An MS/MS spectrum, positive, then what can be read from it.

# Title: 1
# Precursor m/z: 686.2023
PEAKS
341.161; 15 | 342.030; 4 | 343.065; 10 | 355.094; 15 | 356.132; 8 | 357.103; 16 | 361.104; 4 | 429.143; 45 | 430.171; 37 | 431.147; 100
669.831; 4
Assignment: Likely siloxane background ion. A better scan would help confirm this. Elutes at 3669 s.

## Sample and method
Source: Homo sapiens
Mass spectrometer: LTQ Orbitrap Velos
Study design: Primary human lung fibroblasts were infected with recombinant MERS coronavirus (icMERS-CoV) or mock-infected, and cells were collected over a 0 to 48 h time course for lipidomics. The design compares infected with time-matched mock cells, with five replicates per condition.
This injection: method: lipidomics LC-MS/MS, positive mode, HSS T3, LTQ Orbitrap Velos; time: 12 h; treatment: mock infection (no virus); material: primary lung fibroblasts
Data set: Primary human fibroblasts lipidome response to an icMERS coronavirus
